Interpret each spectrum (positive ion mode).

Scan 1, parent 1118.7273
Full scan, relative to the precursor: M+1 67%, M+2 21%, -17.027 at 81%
high (30-70%) | 770.464 835.402 [C41H55N8O11+] 999.419 1082.738
top (70-100%) | 588.526 646.593 740.506 1000.659 1006.815 1091.802
Annotation: Best ion formula, uncertain: C60H96N9O11+. Another ion of the same compound would help confirm this. Retention time: 2600 s. CE 35.

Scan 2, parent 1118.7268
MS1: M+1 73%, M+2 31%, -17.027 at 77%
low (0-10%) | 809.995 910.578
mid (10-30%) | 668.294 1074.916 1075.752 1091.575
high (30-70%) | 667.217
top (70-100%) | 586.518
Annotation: Best ion formula, uncertain: C60H96N9O11+. Another ion of the same compound would help confirm this. Much of the strong signal is not assigned to this ion. Retention time: 2574 s. CE 35.

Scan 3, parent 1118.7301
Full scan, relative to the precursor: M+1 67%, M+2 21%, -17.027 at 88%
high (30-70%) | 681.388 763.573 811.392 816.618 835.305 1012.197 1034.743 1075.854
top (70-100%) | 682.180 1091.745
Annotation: Best ion formula, uncertain: C60H96N9O11+. Another ion of the same compound would help confirm this. Much of the strong signal is not assigned to this ion. Retention time: 2589 s. CE 35.

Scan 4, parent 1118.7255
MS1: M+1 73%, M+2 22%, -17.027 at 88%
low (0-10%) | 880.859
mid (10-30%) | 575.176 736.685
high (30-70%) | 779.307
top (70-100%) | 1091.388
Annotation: Best ion formula, uncertain: C60H96N9O11+. Another ion of the same compound would help confirm this. Much of the strong signal is not assigned to this ion. Retention time: 2579 s. CE 35.

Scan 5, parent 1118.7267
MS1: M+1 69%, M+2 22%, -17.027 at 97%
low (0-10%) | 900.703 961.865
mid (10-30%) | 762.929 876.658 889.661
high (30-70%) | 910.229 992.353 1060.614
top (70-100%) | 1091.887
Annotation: Best ion formula, uncertain: C60H96N9O11+. Another ion of the same compound would help confirm this. Much of the strong signal is not assigned to this ion. Retention time: 2596 s. CE 35.

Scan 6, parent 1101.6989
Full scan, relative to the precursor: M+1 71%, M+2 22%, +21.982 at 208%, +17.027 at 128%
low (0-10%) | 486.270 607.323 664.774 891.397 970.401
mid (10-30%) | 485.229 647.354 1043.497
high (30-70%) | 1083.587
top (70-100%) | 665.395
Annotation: Tentatively Aureobasidin A, CCC(C)C1NC(=O)C2CCCN2C(=O)C(Cc2ccccc2)N(C)C(=O)C(Cc2ccccc2)NC(=O)C(C(C)C)N(C)C(=O)C(C(C)CC)OC(=O)C(C(C)(C)O)N(C)C(=O)C(CC(C)C)NC(=O)C(C(C)C)N(C)C1=O or a related isomer (C60H92N8O11, [M+H]+). Retention time: 2578 s. CE 35.
Candidates for C60H92N8O11 [M+H]+, with the chance of each: Aureobasidin A, CCC(C)C1NC(=O)C2CCCN2C(=O)C(Cc2ccccc2)N(C)C(=O)C(Cc2ccccc2)NC(=O)C(C(C)C)N(C)C(=O)C(C(C)CC)OC(=O)C(C(C)(C)O)N(C)C(=O)C(CC(C)C)NC(=O)C(C(C)C)N(C)C1=O (56%) | CCC(C)C1OC(=O)C(C(C)(C)O)N(C)C(=O)C(CC(C)C)NC(=O)C(C(C)C)N(C)C(=O)C(CC(C)C)NC(=O)C2CCCN2C(=O)C(Cc2ccccc2)N(C)C(=O)C(Cc2ccccc2)NC(=O)C(C(C)C)N(C)C1=O (11%) | CCC(C)C1NC(=O)C2CCCN2C(=O)C(Cc2ccccc2)N(C)C(=O)C(Cc2ccccc2)NC(=O)C(C(C)C)N(C)C(=O)C(C(C)CC)OC(=O)C(C(O)CC)N(C)C(=O)C(CC(C)C)NC(=O)C(C(C)C)N(C)C1=O (6%) | CCC(C)C1N=C(O)C2CCCN2C(=O)C(C(O)c2ccccc2)N(C)C(=O)C(Cc2ccccc2)N=C(O)C(C(C)C)N(C)C(=O)C(C(C)CC)OC(=O)C(C(C)C)N(C)C(=O)C(CC(C)C)N=C(O)C(C(C)C)N(C)C1=O (5%) | CCC(C)C1NC(=O)C2CCCN2C(=O)C(Cc2ccccc2)N(C)C(=O)C(Cc2ccccc2)NC(=O)C(C(C)C)N(C)C(=O)C(C(C)CC)OC(=O)C(C(C)(C)O)N(C)C(=O)C(C(C)CC)NC(=O)C(C(C)C)N(C)C1=O (3%) | other (19%)

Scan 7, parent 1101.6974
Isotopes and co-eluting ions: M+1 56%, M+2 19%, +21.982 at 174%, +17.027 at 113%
low (0-10%) | 486.258 891.413 970.408 988.448
mid (10-30%) | 485.313 607.396 1043.499 1083.504
high (30-70%) | 647.234 [C33H35N4O10+]
top (70-100%) | 665.224 [C31H33N6O11+]
Annotation: Tentatively Aureobasidin A, CCC(C)C1NC(=O)C2CCCN2C(=O)C(Cc2ccccc2)N(C)C(=O)C(Cc2ccccc2)NC(=O)C(C(C)C)N(C)C(=O)C(C(C)CC)OC(=O)C(C(C)(C)O)N(C)C(=O)C(CC(C)C)NC(=O)C(C(C)C)N(C)C1=O or a related isomer (C60H92N8O11, [M+H]+). A better scan would help confirm this. Retention time: 2589 s. CE 35.
Candidates for C60H92N8O11 [M+H]+, with the chance of each: Aureobasidin A, CCC(C)C1NC(=O)C2CCCN2C(=O)C(Cc2ccccc2)N(C)C(=O)C(Cc2ccccc2)NC(=O)C(C(C)C)N(C)C(=O)C(C(C)CC)OC(=O)C(C(C)(C)O)N(C)C(=O)C(CC(C)C)NC(=O)C(C(C)C)N(C)C1=O (52%) | CCC(C)C1OC(=O)C(C(C)(C)O)N(C)C(=O)C(CC(C)C)NC(=O)C(C(C)C)N(C)C(=O)C(CC(C)C)NC(=O)C2CCCN2C(=O)C(Cc2ccccc2)N(C)C(=O)C(Cc2ccccc2)NC(=O)C(C(C)C)N(C)C1=O (3%) | other (45%)

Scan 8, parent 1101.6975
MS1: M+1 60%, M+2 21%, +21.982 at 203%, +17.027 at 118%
low (0-10%) | 486.317 607.355 632.309 891.370 892.359
mid (10-30%) | 485.311 1043.432
high (30-70%) | 647.248 1083.537
top (70-100%) | 665.230 [C30H33N8O10+]
Annotation: Tentatively Aureobasidin A, CCC(C)C1NC(=O)C2CCCN2C(=O)C(Cc2ccccc2)N(C)C(=O)C(Cc2ccccc2)NC(=O)C(C(C)C)N(C)C(=O)C(C(C)CC)OC(=O)C(C(C)(C)O)N(C)C(=O)C(CC(C)C)NC(=O)C(C(C)C)N(C)C1=O or a related isomer (C60H92N8O11, [M+H]+). Class: Peptidomimetics. Retention time: 2593 s. CE 35.
Candidates for C60H92N8O11 [M+H]+, with the chance of each: Aureobasidin A, CCC(C)C1NC(=O)C2CCCN2C(=O)C(Cc2ccccc2)N(C)C(=O)C(Cc2ccccc2)NC(=O)C(C(C)C)N(C)C(=O)C(C(C)CC)OC(=O)C(C(C)(C)O)N(C)C(=O)C(CC(C)C)NC(=O)C(C(C)C)N(C)C1=O (56%) | CCC(C)C1OC(=O)C(C(C)(C)O)N(C)C(=O)C(CC(C)C)NC(=O)C(C(C)C)N(C)C(=O)C(CC(C)C)NC(=O)C2CCCN2C(=O)C(Cc2ccccc2)N(C)C(=O)C(Cc2ccccc2)NC(=O)C(C(C)C)N(C)C1=O (8%) | CCC(C)C1NC(=O)C2CCCN2C(=O)C(Cc2ccccc2)N(C)C(=O)C(Cc2ccccc2)NC(=O)C(C(C)C)N(C)C(=O)C(C(C)CC)OC(=O)C(C(O)CC)N(C)C(=O)C(CC(C)C)NC(=O)C(C(C)C)N(C)C1=O (5%) | other (31%)

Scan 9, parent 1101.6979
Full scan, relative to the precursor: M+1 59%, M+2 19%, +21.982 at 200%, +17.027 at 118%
low (0-10%) | 486.251 607.267 891.496 [C46H67N8O10+] 892.444 970.453
mid (10-30%) | 485.277 647.247 1043.421 1083.595
top (70-100%) | 665.328
Annotation: Tentatively Aureobasidin A, CCC(C)C1NC(=O)C2CCCN2C(=O)C(Cc2ccccc2)N(C)C(=O)C(Cc2ccccc2)NC(=O)C(C(C)C)N(C)C(=O)C(C(C)CC)OC(=O)C(C(C)(C)O)N(C)C(=O)C(CC(C)C)NC(=O)C(C(C)C)N(C)C1=O or a related isomer (C60H92N8O11, [M+H]+). Retention time: 2602 s. CE 35.
Candidates for C60H92N8O11 [M+H]+, with the chance of each: Aureobasidin A, CCC(C)C1NC(=O)C2CCCN2C(=O)C(Cc2ccccc2)N(C)C(=O)C(Cc2ccccc2)NC(=O)C(C(C)C)N(C)C(=O)C(C(C)CC)OC(=O)C(C(C)(C)O)N(C)C(=O)C(CC(C)C)NC(=O)C(C(C)C)N(C)C1=O (56%) | other (44%)

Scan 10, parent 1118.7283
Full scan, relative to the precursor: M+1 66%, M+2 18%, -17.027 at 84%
mid (10-30%) | 716.473 740.543 749.355 1008.343
high (30-70%) | 668.608 767.623 910.487 985.601 [C55H81N6O10+]
top (70-100%) | 1091.700
Annotation: Best ion formula, uncertain: C60H96N9O11+. Another ion of the same compound would help confirm this. Retention time: 2593 s. CE 35.

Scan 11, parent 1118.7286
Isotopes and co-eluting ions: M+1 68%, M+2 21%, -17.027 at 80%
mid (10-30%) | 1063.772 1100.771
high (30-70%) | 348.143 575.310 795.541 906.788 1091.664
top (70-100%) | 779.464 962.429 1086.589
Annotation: Best ion formula, uncertain: C60H96N9O11+. Another ion of the same compound would help confirm this. Much of the strong signal is not assigned to this ion. Retention time: 2585 s. CE 35.

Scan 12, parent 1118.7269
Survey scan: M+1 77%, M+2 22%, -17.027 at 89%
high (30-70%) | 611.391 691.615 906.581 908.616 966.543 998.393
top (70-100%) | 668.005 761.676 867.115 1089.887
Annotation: Best ion formula, uncertain: C60H96N9O11+. Another ion of the same compound would help confirm this. Much of the strong signal is not assigned to this ion. Retention time: 2572 s. CE 35.

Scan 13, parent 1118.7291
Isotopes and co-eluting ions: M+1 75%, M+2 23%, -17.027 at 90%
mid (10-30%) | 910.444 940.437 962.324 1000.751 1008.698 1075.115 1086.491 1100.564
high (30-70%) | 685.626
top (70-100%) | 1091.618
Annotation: Best ion formula, uncertain: C60H96N9O11+. Another ion of the same compound would help confirm this. Much of the strong signal is not assigned to this ion. Retention time: 2576 s. CE 35.

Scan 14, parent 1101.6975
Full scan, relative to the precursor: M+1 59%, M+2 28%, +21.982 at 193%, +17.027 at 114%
low (0-10%) | 339.176 486.332 607.263 891.324 892.429
mid (10-30%) | 485.344 647.279 1043.525 1083.564
top (70-100%) | 665.243 [C33H37N4O11+]
Annotation: Tentatively Aureobasidin A, CCC(C)C1NC(=O)C2CCCN2C(=O)C(Cc2ccccc2)N(C)C(=O)C(Cc2ccccc2)NC(=O)C(C(C)C)N(C)C(=O)C(C(C)CC)OC(=O)C(C(C)(C)O)N(C)C(=O)C(CC(C)C)NC(=O)C(C(C)C)N(C)C1=O or a related isomer (C60H92N8O11, [M+H]+). Retention time: 2582 s. CE 35.
Candidates for C60H92N8O11 [M+H]+, with the chance of each: Aureobasidin A, CCC(C)C1NC(=O)C2CCCN2C(=O)C(Cc2ccccc2)N(C)C(=O)C(Cc2ccccc2)NC(=O)C(C(C)C)N(C)C(=O)C(C(C)CC)OC(=O)C(C(C)(C)O)N(C)C(=O)C(CC(C)C)NC(=O)C(C(C)C)N(C)C1=O (56%) | other (44%)

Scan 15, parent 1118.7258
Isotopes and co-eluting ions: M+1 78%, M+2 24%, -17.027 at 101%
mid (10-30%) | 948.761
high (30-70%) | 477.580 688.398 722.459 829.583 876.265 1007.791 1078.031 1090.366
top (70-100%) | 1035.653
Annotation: Best ion formula, uncertain: C60H96N9O11+. Another ion of the same compound would help confirm this. Much of the strong signal is not assigned to this ion. Retention time: 2591 s. CE 35.

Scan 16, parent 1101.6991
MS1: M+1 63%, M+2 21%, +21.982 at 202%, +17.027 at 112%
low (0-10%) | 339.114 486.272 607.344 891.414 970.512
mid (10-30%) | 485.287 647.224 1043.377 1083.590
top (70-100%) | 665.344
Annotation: Tentatively Aureobasidin A, CCC(C)C1NC(=O)C2CCCN2C(=O)C(Cc2ccccc2)N(C)C(=O)C(Cc2ccccc2)NC(=O)C(C(C)C)N(C)C(=O)C(C(C)CC)OC(=O)C(C(C)(C)O)N(C)C(=O)C(CC(C)C)NC(=O)C(C(C)C)N(C)C1=O or a related isomer (C60H92N8O11, [M+H]+). A better scan would help confirm this. Retention time: 2576 s. CE 35.
Candidates for C60H92N8O11 [M+H]+, with the chance of each: Aureobasidin A, CCC(C)C1NC(=O)C2CCCN2C(=O)C(Cc2ccccc2)N(C)C(=O)C(Cc2ccccc2)NC(=O)C(C(C)C)N(C)C(=O)C(C(C)CC)OC(=O)C(C(C)(C)O)N(C)C(=O)C(CC(C)C)NC(=O)C(C(C)C)N(C)C1=O (52%) | CCC(C)C1OC(=O)C(C(C)(C)O)N(C)C(=O)C(CC(C)C)NC(=O)C(C(C)C)N(C)C(=O)C(CC(C)C)NC(=O)C2CCCN2C(=O)C(Cc2ccccc2)N(C)C(=O)C(Cc2ccccc2)NC(=O)C(C(C)C)N(C)C1=O (9%) | CCC(C)C1NC(=O)C2CCCN2C(=O)C(Cc2ccccc2)N(C)C(=O)C(Cc2ccccc2)NC(=O)C(C(C)C)N(C)C(=O)C(C(C)CC)OC(=O)C(C(O)CC)N(C)C(=O)C(CC(C)C)NC(=O)C(C(C)C)N(C)C1=O (5%) | CCC(C)C1N=C(O)C2CCCN2C(=O)C(C(O)c2ccccc2)N(C)C(=O)C(Cc2ccccc2)N=C(O)C(C(C)C)N(C)C(=O)C(C(C)CC)OC(=O)C(C(C)C)N(C)C(=O)C(CC(C)C)N=C(O)C(C(C)C)N(C)C1=O (4%) | other (30%)

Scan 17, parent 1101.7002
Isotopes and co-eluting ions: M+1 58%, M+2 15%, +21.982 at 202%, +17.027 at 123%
low (0-10%) | 339.193 486.254 607.378 891.530 892.487 [C46H66N7O11+]
mid (10-30%) | 485.304 1043.375 1083.622
high (30-70%) | 647.237
top (70-100%) | 665.214 [C31H33N6O11+]
Annotation: Tentatively Aureobasidin A, CCC(C)C1NC(=O)C2CCCN2C(=O)C(Cc2ccccc2)N(C)C(=O)C(Cc2ccccc2)NC(=O)C(C(C)C)N(C)C(=O)C(C(C)CC)OC(=O)C(C(C)(C)O)N(C)C(=O)C(CC(C)C)NC(=O)C(C(C)C)N(C)C1=O or a related isomer (C60H92N8O11, [M+H]+). A better scan would help confirm this. Retention time: 2584 s. CE 35.
Candidates for C60H92N8O11 [M+H]+, with the chance of each: Aureobasidin A, CCC(C)C1NC(=O)C2CCCN2C(=O)C(Cc2ccccc2)N(C)C(=O)C(Cc2ccccc2)NC(=O)C(C(C)C)N(C)C(=O)C(C(C)CC)OC(=O)C(C(C)(C)O)N(C)C(=O)C(CC(C)C)NC(=O)C(C(C)C)N(C)C1=O (52%) | CCC(C)C1OC(=O)C(C(C)(C)O)N(C)C(=O)C(CC(C)C)NC(=O)C(C(C)C)N(C)C(=O)C(CC(C)C)NC(=O)C2CCCN2C(=O)C(Cc2ccccc2)N(C)C(=O)C(Cc2ccccc2)NC(=O)C(C(C)C)N(C)C1=O (3%) | other (45%)

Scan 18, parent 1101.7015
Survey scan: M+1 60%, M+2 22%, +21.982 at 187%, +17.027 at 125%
low (0-10%) | 486.144 607.325 891.521 [C48H71N6O10+] 892.407 970.505
mid (10-30%) | 485.247 647.318 1043.430 1083.584
top (70-100%) | 665.264 [C31H37N8O9+]
Annotation: Tentatively Aureobasidin A, CCC(C)C1NC(=O)C2CCCN2C(=O)C(Cc2ccccc2)N(C)C(=O)C(Cc2ccccc2)NC(=O)C(C(C)C)N(C)C(=O)C(C(C)CC)OC(=O)C(C(C)(C)O)N(C)C(=O)C(CC(C)C)NC(=O)C(C(C)C)N(C)C1=O or a related isomer (C60H92N8O11, [M+H]+). A better scan would help confirm this. Retention time: 2585 s. CE 35.
Candidates for C60H92N8O11 [M+H]+, with the chance of each: Aureobasidin A, CCC(C)C1NC(=O)C2CCCN2C(=O)C(Cc2ccccc2)N(C)C(=O)C(Cc2ccccc2)NC(=O)C(C(C)C)N(C)C(=O)C(C(C)CC)OC(=O)C(C(C)(C)O)N(C)C(=O)C(CC(C)C)NC(=O)C(C(C)C)N(C)C1=O (52%) | CCC(C)C1OC(=O)C(C(C)(C)O)N(C)C(=O)C(CC(C)C)NC(=O)C(C(C)C)N(C)C(=O)C(CC(C)C)NC(=O)C2CCCN2C(=O)C(Cc2ccccc2)N(C)C(=O)C(Cc2ccccc2)NC(=O)C(C(C)C)N(C)C1=O (9%) | CCC(C)C1NC(=O)C2CCCN2C(=O)C(Cc2ccccc2)N(C)C(=O)C(Cc2ccccc2)NC(=O)C(C(C)C)N(C)C(=O)C(C(C)CC)OC(=O)C(C(O)CC)N(C)C(=O)C(CC(C)C)NC(=O)C(C(C)C)N(C)C1=O (5%) | CCC(C)C1N=C(O)C2CCCN2C(=O)C(C(O)c2ccccc2)N(C)C(=O)C(Cc2ccccc2)N=C(O)C(C(C)C)N(C)C(=O)C(C(C)CC)OC(=O)C(C(C)C)N(C)C(=O)C(CC(C)C)N=C(O)C(C(C)C)N(C)C1=O (4%) | other (30%)

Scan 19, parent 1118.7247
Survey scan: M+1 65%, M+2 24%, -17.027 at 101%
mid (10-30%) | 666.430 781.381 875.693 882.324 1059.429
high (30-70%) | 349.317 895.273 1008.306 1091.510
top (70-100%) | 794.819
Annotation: Best ion formula, uncertain: C60H96N9O11+. Another ion of the same compound would help confirm this. Much of the strong signal is not assigned to this ion. Retention time: 2587 s. CE 35.

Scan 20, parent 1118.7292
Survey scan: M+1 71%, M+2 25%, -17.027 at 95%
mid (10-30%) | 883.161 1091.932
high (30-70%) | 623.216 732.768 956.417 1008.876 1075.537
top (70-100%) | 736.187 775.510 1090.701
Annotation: Best ion formula, uncertain: C60H96N9O11+. Another ion of the same compound would help confirm this. Much of the strong signal is not assigned to this ion. Retention time: 2595 s. CE 35.

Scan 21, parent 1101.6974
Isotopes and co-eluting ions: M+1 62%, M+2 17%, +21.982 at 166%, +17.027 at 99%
low (0-10%) | 339.204 486.197 891.537 892.432
mid (10-30%) | 485.322 607.317 647.264 1043.418
high (30-70%) | 1083.635
top (70-100%) | 665.248 [C33H37N4O11+]
Annotation: Tentatively Aureobasidin A, CCC(C)C1NC(=O)C2CCCN2C(=O)C(Cc2ccccc2)N(C)C(=O)C(Cc2ccccc2)NC(=O)C(C(C)C)N(C)C(=O)C(C(C)CC)OC(=O)C(C(C)(C)O)N(C)C(=O)C(CC(C)C)NC(=O)C(C(C)C)N(C)C1=O or a related isomer (C60H92N8O11, [M+H]+). A better scan would help confirm this. Retention time: 2587 s. CE 35.
Candidates for C60H92N8O11 [M+H]+, with the chance of each: Aureobasidin A, CCC(C)C1NC(=O)C2CCCN2C(=O)C(Cc2ccccc2)N(C)C(=O)C(Cc2ccccc2)NC(=O)C(C(C)C)N(C)C(=O)C(C(C)CC)OC(=O)C(C(C)(C)O)N(C)C(=O)C(CC(C)C)NC(=O)C(C(C)C)N(C)C1=O (52%) | CCC(C)C1OC(=O)C(C(C)(C)O)N(C)C(=O)C(CC(C)C)NC(=O)C(C(C)C)N(C)C(=O)C(CC(C)C)NC(=O)C2CCCN2C(=O)C(Cc2ccccc2)N(C)C(=O)C(Cc2ccccc2)NC(=O)C(C(C)C)N(C)C1=O (3%) | other (45%)

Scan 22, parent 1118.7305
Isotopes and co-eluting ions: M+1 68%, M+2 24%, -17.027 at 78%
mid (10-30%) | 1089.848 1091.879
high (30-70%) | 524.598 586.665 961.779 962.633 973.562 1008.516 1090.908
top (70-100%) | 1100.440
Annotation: Best ion formula, uncertain: C60H96N9O11+. Another ion of the same compound would help confirm this. Much of the strong signal is not assigned to this ion. Retention time: 2577 s. CE 35.

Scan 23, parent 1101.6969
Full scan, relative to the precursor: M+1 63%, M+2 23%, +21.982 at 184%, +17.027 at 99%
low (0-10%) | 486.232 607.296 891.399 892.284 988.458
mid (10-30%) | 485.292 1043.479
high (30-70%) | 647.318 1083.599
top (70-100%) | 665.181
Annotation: Best ion formula, uncertain: C60H93N8O11+. A better scan would help confirm this. Much of the strong signal is not assigned to this ion. Retention time: 2591 s. CE 35.

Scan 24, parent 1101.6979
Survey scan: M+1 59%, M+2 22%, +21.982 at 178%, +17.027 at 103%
low (0-10%) | 486.348 891.386 892.313 970.499
mid (10-30%) | 485.315 607.311 647.380 1043.335
high (30-70%) | 1083.619
top (70-100%) | 665.227 [C30H33N8O10+]
Annotation: Tentatively Aureobasidin A, CCC(C)C1NC(=O)C2CCCN2C(=O)C(Cc2ccccc2)N(C)C(=O)C(Cc2ccccc2)NC(=O)C(C(C)C)N(C)C(=O)C(C(C)CC)OC(=O)C(C(C)(C)O)N(C)C(=O)C(CC(C)C)NC(=O)C(C(C)C)N(C)C1=O or a related isomer (C60H92N8O11, [M+H]+). A better scan would help confirm this. Retention time: 2597 s. CE 35.
Candidates for C60H92N8O11 [M+H]+, with the chance of each: Aureobasidin A, CCC(C)C1NC(=O)C2CCCN2C(=O)C(Cc2ccccc2)N(C)C(=O)C(Cc2ccccc2)NC(=O)C(C(C)C)N(C)C(=O)C(C(C)CC)OC(=O)C(C(C)(C)O)N(C)C(=O)C(CC(C)C)NC(=O)C(C(C)C)N(C)C1=O (52%) | CCC(C)C1OC(=O)C(C(C)(C)O)N(C)C(=O)C(CC(C)C)NC(=O)C(C(C)C)N(C)C(=O)C(CC(C)C)NC(=O)C2CCCN2C(=O)C(Cc2ccccc2)N(C)C(=O)C(Cc2ccccc2)NC(=O)C(C(C)C)N(C)C1=O (3%) | other (45%)

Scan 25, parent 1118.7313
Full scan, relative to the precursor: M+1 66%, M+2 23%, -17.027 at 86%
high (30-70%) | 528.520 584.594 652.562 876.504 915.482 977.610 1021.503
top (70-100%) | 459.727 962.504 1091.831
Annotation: Best ion formula, uncertain: C60H96N9O11+. Another ion of the same compound would help confirm this. Much of the strong signal is not assigned to this ion. Retention time: 2598 s. CE 35.

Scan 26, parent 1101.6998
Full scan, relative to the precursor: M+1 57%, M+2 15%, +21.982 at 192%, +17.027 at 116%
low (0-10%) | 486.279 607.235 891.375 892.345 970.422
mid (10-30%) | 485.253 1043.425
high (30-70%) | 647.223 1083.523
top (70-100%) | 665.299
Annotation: Tentatively Aureobasidin A, CCC(C)C1NC(=O)C2CCCN2C(=O)C(Cc2ccccc2)N(C)C(=O)C(Cc2ccccc2)NC(=O)C(C(C)C)N(C)C(=O)C(C(C)CC)OC(=O)C(C(C)(C)O)N(C)C(=O)C(CC(C)C)NC(=O)C(C(C)C)N(C)C1=O or a related isomer (C60H92N8O11, [M+H]+). Class: Peptidomimetics. A better scan would help confirm this. Retention time: 2599 s. CE 35.
Candidates for C60H92N8O11 [M+H]+, with the chance of each: Aureobasidin A, CCC(C)C1NC(=O)C2CCCN2C(=O)C(Cc2ccccc2)N(C)C(=O)C(Cc2ccccc2)NC(=O)C(C(C)C)N(C)C(=O)C(C(C)CC)OC(=O)C(C(C)(C)O)N(C)C(=O)C(CC(C)C)NC(=O)C(C(C)C)N(C)C1=O (52%) | CCC(C)C1OC(=O)C(C(C)(C)O)N(C)C(=O)C(CC(C)C)NC(=O)C(C(C)C)N(C)C(=O)C(CC(C)C)NC(=O)C2CCCN2C(=O)C(Cc2ccccc2)N(C)C(=O)C(Cc2ccccc2)NC(=O)C(C(C)C)N(C)C1=O (9%) | CCC(C)C1NC(=O)C2CCCN2C(=O)C(Cc2ccccc2)N(C)C(=O)C(Cc2ccccc2)NC(=O)C(C(C)C)N(C)C(=O)C(C(C)CC)OC(=O)C(C(O)CC)N(C)C(=O)C(CC(C)C)NC(=O)C(C(C)C)N(C)C1=O (5%) | CCC(C)C1N=C(O)C2CCCN2C(=O)C(C(O)c2ccccc2)N(C)C(=O)C(Cc2ccccc2)N=C(O)C(C(C)C)N(C)C(=O)C(C(C)CC)OC(=O)C(C(C)C)N(C)C(=O)C(CC(C)C)N=C(O)C(C(C)C)N(C)C1=O (4%) | other (30%)

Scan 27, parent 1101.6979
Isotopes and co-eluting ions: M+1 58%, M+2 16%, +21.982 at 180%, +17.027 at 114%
low (0-10%) | 486.263 607.224 891.573 892.361 970.369
mid (10-30%) | 485.216 647.299 1043.532 1083.582
top (70-100%) | 665.232 [C30H33N8O10+]
Annotation: Tentatively Aureobasidin A, CCC(C)C1NC(=O)C2CCCN2C(=O)C(Cc2ccccc2)N(C)C(=O)C(Cc2ccccc2)NC(=O)C(C(C)C)N(C)C(=O)C(C(C)CC)OC(=O)C(C(C)(C)O)N(C)C(=O)C(CC(C)C)NC(=O)C(C(C)C)N(C)C1=O or a related isomer (C60H92N8O11, [M+H]+). A better scan would help confirm this. Retention time: 2580 s. CE 35.
Candidates for C60H92N8O11 [M+H]+, with the chance of each: Aureobasidin A, CCC(C)C1NC(=O)C2CCCN2C(=O)C(Cc2ccccc2)N(C)C(=O)C(Cc2ccccc2)NC(=O)C(C(C)C)N(C)C(=O)C(C(C)CC)OC(=O)C(C(C)(C)O)N(C)C(=O)C(CC(C)C)NC(=O)C(C(C)C)N(C)C1=O (52%) | CCC(C)C1OC(=O)C(C(C)(C)O)N(C)C(=O)C(CC(C)C)NC(=O)C(C(C)C)N(C)C(=O)C(CC(C)C)NC(=O)C2CCCN2C(=O)C(Cc2ccccc2)N(C)C(=O)C(Cc2ccccc2)NC(=O)C(C(C)C)N(C)C1=O (9%) | CCC(C)C1NC(=O)C2CCCN2C(=O)C(Cc2ccccc2)N(C)C(=O)C(Cc2ccccc2)NC(=O)C(C(C)C)N(C)C(=O)C(C(C)CC)OC(=O)C(C(O)CC)N(C)C(=O)C(CC(C)C)NC(=O)C(C(C)C)N(C)C1=O (5%) | CCC(C)C1N=C(O)C2CCCN2C(=O)C(C(O)c2ccccc2)N(C)C(=O)C(Cc2ccccc2)N=C(O)C(C(C)C)N(C)C(=O)C(C(C)CC)OC(=O)C(C(C)C)N(C)C(=O)C(CC(C)C)N=C(O)C(C(C)C)N(C)C1=O (4%) | other (30%)

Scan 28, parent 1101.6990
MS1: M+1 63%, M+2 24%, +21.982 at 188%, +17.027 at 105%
low (0-10%) | 339.306 [C25H39+] 486.229 891.395 892.431
mid (10-30%) | 485.322 607.375 647.301 1043.367 1083.636
top (70-100%) | 665.229 [C30H33N8O10+]
Annotation: Tentatively Aureobasidin A, CCC(C)C1NC(=O)C2CCCN2C(=O)C(Cc2ccccc2)N(C)C(=O)C(Cc2ccccc2)NC(=O)C(C(C)C)N(C)C(=O)C(C(C)CC)OC(=O)C(C(C)(C)O)N(C)C(=O)C(CC(C)C)NC(=O)C(C(C)C)N(C)C1=O or a related isomer (C60H92N8O11, [M+H]+). A better scan would help confirm this. Retention time: 2595 s. CE 35.
Candidates for C60H92N8O11 [M+H]+, with the chance of each: Aureobasidin A, CCC(C)C1NC(=O)C2CCCN2C(=O)C(Cc2ccccc2)N(C)C(=O)C(Cc2ccccc2)NC(=O)C(C(C)C)N(C)C(=O)C(C(C)CC)OC(=O)C(C(C)(C)O)N(C)C(=O)C(CC(C)C)NC(=O)C(C(C)C)N(C)C1=O (52%) | CCC(C)C1OC(=O)C(C(C)(C)O)N(C)C(=O)C(CC(C)C)NC(=O)C(C(C)C)N(C)C(=O)C(CC(C)C)NC(=O)C2CCCN2C(=O)C(Cc2ccccc2)N(C)C(=O)C(Cc2ccccc2)NC(=O)C(C(C)C)N(C)C1=O (3%) | other (45%)

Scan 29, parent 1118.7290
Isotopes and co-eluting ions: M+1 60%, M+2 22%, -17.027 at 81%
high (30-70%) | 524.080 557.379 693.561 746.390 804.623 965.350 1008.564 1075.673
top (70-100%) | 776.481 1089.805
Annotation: Best ion formula, uncertain: C60H96N9O11+. Another ion of the same compound would help confirm this. Much of the strong signal is not assigned to this ion. Retention time: 2583 s. CE 35.

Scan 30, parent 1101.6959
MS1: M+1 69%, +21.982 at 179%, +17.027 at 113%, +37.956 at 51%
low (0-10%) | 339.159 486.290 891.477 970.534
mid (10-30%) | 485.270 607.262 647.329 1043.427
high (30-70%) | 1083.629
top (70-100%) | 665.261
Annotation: Tentatively Aureobasidin A, CCC(C)C1NC(=O)C2CCCN2C(=O)C(Cc2ccccc2)N(C)C(=O)C(Cc2ccccc2)NC(=O)C(C(C)C)N(C)C(=O)C(C(C)CC)OC(=O)C(C(C)(C)O)N(C)C(=O)C(CC(C)C)NC(=O)C(C(C)C)N(C)C1=O or a related isomer (C60H92N8O11, [M+H]+). Retention time: 2572 s. CE 35.
Candidates for C60H92N8O11 [M+H]+, with the chance of each: Aureobasidin A, CCC(C)C1NC(=O)C2CCCN2C(=O)C(Cc2ccccc2)N(C)C(=O)C(Cc2ccccc2)NC(=O)C(C(C)C)N(C)C(=O)C(C(C)CC)OC(=O)C(C(C)(C)O)N(C)C(=O)C(CC(C)C)NC(=O)C(C(C)C)N(C)C1=O (56%) | other (44%)

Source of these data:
Species named by the depositors: Brassica oleracea var. capitata
MS platform: LTQ-FT (Thermo Fisher Scientific)
This injection: cultivar: Kanroku; organism: Brassica oleracea var. capitata; tissue: leaf
Study: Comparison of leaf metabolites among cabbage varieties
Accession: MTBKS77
